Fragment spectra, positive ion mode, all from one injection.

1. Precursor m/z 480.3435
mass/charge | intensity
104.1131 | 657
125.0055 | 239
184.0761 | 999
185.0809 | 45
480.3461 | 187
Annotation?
The ion is C24H51NO6P+. RT 5.8 min.

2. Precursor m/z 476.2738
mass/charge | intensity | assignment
95.0907 | 58 | 
97.0743 | 59 | 
104.1152 | 118 | 
105.0382 | 59 | 
120.9741 | 153 | 
145.0960 | 50 | 
176.9599 | 63 | 
184.0474 | 61 | 
184.0772 | 221 | C12H10NO+
195.0051 | 342 | 
313.2697 | 636 | 
314.2755 | 192 | 
353.2621 | 147 | 
415.2259 | 118 | 
433.2312 | 999 | C19H39NaO7P+ (loss of C2H5N)
434.2361 | 152 | 
447.2378 | 52 | 
473.3062 | 69 | 
Identity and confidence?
Tentatively the lipid LPE 16:0 (C21H44NO7P, [M+Na]+). RT 5.9 min.

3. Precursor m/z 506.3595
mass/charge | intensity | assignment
104.0862 | 70 | 
104.1126 | 650 | 
125.0042 | 185 | 
143.0164 | 53 | 
149.1344 | 41 | 
184.0762 | 999 | C12H10NO+
185.0814 | 71 | 
241.1299 | 43 | 
504.0889 | 103 | 
What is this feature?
Ion C26H53NO6P+, likely [M+H]+ of C26H52NO6P; structure open. A better scan would help confirm this. RT 5.9 min.

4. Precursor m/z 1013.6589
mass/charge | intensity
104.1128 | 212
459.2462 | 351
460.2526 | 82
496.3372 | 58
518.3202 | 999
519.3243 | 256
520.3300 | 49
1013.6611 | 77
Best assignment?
Best ion formula, uncertain: C48H100N2NaO14P2+. RT 5.9 min.

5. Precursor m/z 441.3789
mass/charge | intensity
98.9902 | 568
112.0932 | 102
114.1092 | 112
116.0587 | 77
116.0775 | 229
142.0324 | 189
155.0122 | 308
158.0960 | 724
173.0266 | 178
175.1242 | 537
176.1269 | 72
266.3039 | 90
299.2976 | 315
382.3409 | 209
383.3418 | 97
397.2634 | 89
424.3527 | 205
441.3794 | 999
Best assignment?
The ion is C24H49N4O3+. A better scan would help confirm this. RT 5.9 min.

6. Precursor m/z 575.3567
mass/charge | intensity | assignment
135.1218 | 43 | 
141.0218 | 241 | 
159.0325 | 65 | 
161.0987 | 46 | 
173.0991 | 42 | 
175.1150 | 60 | 
263.2376 | 151 | C18H31O+
381.3156 | 160 | 
382.3186 | 51 | 
399.3233 | 999 | C25H44NaO2+
400.3276 | 304 | 
401.3309 | 47 | 
Best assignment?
Best ion formula, uncertain: C31H52NaO8+. Another ion of the same compound would help confirm this. RT 6.0 min.

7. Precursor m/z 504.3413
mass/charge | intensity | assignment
104.1126 | 232 | 
146.9867 | 90 | 
184.0761 | 42 | 
339.2863 | 56 | 
445.2682 | 999 | C21H43NaO6P+ (loss of C3H9N)
446.2732 | 202 | 
447.2729 | 64 | 
459.2505 | 41 | 
504.3466 | 82 | C24H52NNaO6P+ (precursor)
What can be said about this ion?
Best ion formula, uncertain: C24H52NNaO6P+. RT 6.1 min.

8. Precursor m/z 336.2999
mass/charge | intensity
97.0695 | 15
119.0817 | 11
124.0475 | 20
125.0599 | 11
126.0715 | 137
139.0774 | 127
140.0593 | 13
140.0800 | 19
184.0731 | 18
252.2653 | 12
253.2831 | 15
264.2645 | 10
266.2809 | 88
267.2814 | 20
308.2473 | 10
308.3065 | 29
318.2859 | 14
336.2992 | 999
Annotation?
Best ion formula, uncertain: C20H38N3O+. A better scan would help confirm this. RT 6.1 min.

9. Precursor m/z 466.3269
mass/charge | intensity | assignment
95.0910 | 66 | 
98.9908 | 95 | 
121.1083 | 63 | 
140.0789 | 130 | 
147.1229 | 61 | 
155.0156 | 65 | 
173.0208 | 69 | C3H10O6P+
173.1339 | 82 | C13H17+
184.0853 | 61 | 
215.1634 | 106 | C12H23O3+
215.1836 | 98 | 
292.2435 | 67 | 
292.3008 | 999 | C20H38N+
293.2987 | 147 | 
310.3102 | 189 | C20H40NO+
311.3108 | 79 | 
446.3041 | 66 | 
464.3194 | 68 | 
Best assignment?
Tentatively the lipid LPE O-18:1 (C23H48NO6P, [M+H]+). A better scan would help confirm this. RT 6.2 min.

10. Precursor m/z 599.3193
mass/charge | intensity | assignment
97.0957 | 53 | 
98.9925 | 59 | 
121.1078 | 72 | 
133.1076 | 64 | 
155.0160 | 252 | 
173.0237 | 78 | 
173.1380 | 53 | 
184.0755 | 49 | 
199.0279 | 112 | 
201.1316 | 52 | 
205.1289 | 80 | 
261.0311 | 72 | 
269.1770 | 84 | 
339.2897 | 999 | C21H39O3+
340.2923 | 316 | 
425.3337 | 106 | 
426.3255 | 51 | 
471.2804 | 57 | 
What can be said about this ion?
Ion C27H52O12P+, likely [M+H]+ of C27H51O12P; structure open. Class: Glycerophospholipids. A better scan would help confirm this. RT 6.2 min.

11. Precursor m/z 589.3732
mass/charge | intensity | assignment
131.0417 | 74 | 
131.0874 | 63 | 
133.1070 | 77 | 
135.1201 | 147 | 
141.0214 | 427 | 
145.1065 | 83 | 
161.1000 | 60 | 
175.1119 | 157 | C12H15O+
187.1099 | 66 | C13H15O+
213.1309 | 85 | 
255.1755 | 98 | C18H23O+
255.2123 | 67 | C19H27+
277.2506 | 67 | C19H33O+
395.3199 | 187 | 
413.3412 | 999 | C28H45O2+
414.3406 | 383 | 
415.3487 | 65 | 
471.2852 | 114 | C32H39O3+
Which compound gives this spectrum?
Best ion formula, uncertain: C34H53O8+. A better scan would help confirm this. RT 6.2 min.

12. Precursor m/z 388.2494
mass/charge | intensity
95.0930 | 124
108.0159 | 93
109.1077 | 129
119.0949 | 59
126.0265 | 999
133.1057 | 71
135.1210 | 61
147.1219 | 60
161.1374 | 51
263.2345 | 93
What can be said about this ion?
The ion is C20H38NO4S+. Some main peaks are unassigned, so the spectrum may be mixed. RT 6.3 min.

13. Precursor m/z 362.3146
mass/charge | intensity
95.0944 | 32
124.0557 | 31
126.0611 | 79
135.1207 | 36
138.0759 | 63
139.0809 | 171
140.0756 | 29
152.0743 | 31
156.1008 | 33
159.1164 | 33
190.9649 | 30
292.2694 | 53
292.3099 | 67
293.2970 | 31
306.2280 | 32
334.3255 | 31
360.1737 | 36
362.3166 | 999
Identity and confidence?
Best ion formula, uncertain: C20H41N3NaO+. Another ion of the same compound would help confirm this. RT 6.3 min.

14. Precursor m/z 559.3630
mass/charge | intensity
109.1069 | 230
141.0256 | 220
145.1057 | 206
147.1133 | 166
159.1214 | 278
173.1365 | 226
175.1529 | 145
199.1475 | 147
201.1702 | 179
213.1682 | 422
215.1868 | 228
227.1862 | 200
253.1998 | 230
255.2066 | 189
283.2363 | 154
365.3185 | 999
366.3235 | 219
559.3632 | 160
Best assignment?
The ion is C33H51O7+. A better scan would help confirm this. Some main peaks are unassigned, so the spectrum may be mixed. RT 6.3 min.

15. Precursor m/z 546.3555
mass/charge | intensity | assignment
95.0935 | 53 | 
104.1119 | 82 | 
146.9852 | 999 | C4H4O4P+
149.1400 | 56 | 
164.9949 | 54 | C4H6O5P+
184.0802 | 396 | 
191.1850 | 53 | 
207.9995 | 89 | C5H7NO6P+
285.2703 | 65 | 
339.2895 | 75 | C21H39O3+
341.3075 | 961 | 
342.3051 | 209 | 
485.2572 | 82 | 
486.2683 | 66 | 
487.2752 | 386 | 
488.2831 | 100 | 
489.2872 | 58 | 
530.3641 | 60 | 
What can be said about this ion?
Best ion formula, uncertain: C28H53NO7P+. RT 6.3 min.

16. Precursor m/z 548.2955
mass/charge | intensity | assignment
104.1133 | 180 | 
120.9698 | 46 | C2H2O4P+
125.0057 | 61 | 
146.9865 | 74 | 
184.0759 | 999 | C12H10NO+
195.0043 | 49 | 
208.0011 | 84 | 
341.3039 | 290 | C21H41O3+
342.3121 | 70 | C22H41NNa+
443.2550 | 49 | 
461.2657 | 239 | 
462.2624 | 64 | 
487.2749 | 171 | 
488.2745 | 83 | C22H44NNaO7P+ (loss of C2H4O2)
Annotation?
Best ion formula, uncertain: C24H48NNaO9P+. RT 6.5 min.

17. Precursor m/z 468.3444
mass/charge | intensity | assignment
98.9890 | 71 | 
155.0145 | 70 | 
294.2705 | 127 | 
294.3152 | 999 | C20H40N+
295.3171 | 222 | 
312.3264 | 172 | C20H42NO+
313.3271 | 63 | 
392.2935 | 58 | C20H43NO4P+ (loss of C3H8O2)
466.3326 | 61 | 
Identity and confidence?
The ion is C23H51NO6P+. A better scan would help confirm this. RT 6.5 min.

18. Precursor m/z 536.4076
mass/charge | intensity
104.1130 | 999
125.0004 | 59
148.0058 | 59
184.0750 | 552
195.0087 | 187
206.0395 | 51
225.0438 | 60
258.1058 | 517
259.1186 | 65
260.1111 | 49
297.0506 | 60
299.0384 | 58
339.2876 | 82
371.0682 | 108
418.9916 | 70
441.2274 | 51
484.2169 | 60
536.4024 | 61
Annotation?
Best ion formula, uncertain: C28H59NO6P+. A better scan would help confirm this. RT 6.5 min.

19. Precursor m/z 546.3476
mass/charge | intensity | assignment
104.1131 | 420 | 
146.9873 | 420 | 
164.9976 | 123 | 
177.0004 | 192 | 
184.0768 | 999 | C12H10NO+
195.0052 | 109 | 
208.0021 | 357 | 
258.1100 | 138 | 
341.3036 | 768 | C21H41O3+
342.3000 | 201 | C20H40NO3+
408.2100 | 116 | 
443.2456 | 195 | 
461.2644 | 536 | C21H43NaO7P+ (loss of C5H11N)
462.2757 | 130 | 
487.1934 | 112 | 
487.2793 | 932 | C23H45NaO7P+ (loss of C3H9N)
488.2755 | 374 | C22H44NNaO7P+ (loss of C4H10)
546.3508 | 194 | C26H54NNaO7P+ (precursor)
What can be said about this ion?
The ion is C26H54NNaO7P+. A better scan would help confirm this. RT 6.6 min.

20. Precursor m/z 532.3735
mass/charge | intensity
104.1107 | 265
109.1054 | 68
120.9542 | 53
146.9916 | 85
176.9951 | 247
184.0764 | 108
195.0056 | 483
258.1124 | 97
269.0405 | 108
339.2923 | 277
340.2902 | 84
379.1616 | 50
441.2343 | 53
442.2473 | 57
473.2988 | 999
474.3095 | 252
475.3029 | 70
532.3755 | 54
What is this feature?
Tentatively the lipid LPC O-18:0 (C26H56NO6P, [M+Na]+). RT 6.6 min.

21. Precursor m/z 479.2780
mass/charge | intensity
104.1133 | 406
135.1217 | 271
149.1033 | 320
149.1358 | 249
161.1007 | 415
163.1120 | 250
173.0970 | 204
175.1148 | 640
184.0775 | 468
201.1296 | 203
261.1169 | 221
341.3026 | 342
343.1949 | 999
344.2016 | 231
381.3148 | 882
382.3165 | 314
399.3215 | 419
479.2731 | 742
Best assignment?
Best ion formula, uncertain: C25H44KO6+. Another ion of the same compound would help confirm this. Some main peaks are unassigned, so the spectrum may be mixed. RT 6.6 min.

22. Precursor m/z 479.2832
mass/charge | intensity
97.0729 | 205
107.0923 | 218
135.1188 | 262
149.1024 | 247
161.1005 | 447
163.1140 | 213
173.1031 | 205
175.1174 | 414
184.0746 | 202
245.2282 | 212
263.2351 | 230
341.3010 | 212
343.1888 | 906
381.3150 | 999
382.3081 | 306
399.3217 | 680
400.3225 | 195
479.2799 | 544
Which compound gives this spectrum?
Unknown. RT 6.6 min.

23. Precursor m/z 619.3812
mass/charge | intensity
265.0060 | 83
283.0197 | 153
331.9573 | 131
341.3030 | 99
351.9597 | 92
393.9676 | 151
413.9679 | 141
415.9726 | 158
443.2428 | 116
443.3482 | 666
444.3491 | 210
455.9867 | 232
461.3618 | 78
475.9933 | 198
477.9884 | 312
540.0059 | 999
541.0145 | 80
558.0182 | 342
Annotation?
Best ion formula, uncertain: C33H56NaO9+. Some main peaks are unassigned, so the spectrum may be mixed. RT 6.6 min.

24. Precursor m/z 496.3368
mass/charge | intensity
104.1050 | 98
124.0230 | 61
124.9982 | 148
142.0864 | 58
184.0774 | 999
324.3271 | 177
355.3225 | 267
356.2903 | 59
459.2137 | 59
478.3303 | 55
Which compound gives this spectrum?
The ion is C24H51NO7P+. A better scan would help confirm this. RT 6.6 min.

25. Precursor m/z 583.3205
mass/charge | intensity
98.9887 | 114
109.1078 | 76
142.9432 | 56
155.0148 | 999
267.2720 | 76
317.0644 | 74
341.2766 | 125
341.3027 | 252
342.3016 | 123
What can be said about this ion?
Best ion formula, uncertain: C27H52O11P+. A better scan would help confirm this. Some main peaks are unassigned, so the spectrum may be mixed. RT 6.6 min.

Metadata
Source given for the study: animalia
MS platform: maXis
Preparation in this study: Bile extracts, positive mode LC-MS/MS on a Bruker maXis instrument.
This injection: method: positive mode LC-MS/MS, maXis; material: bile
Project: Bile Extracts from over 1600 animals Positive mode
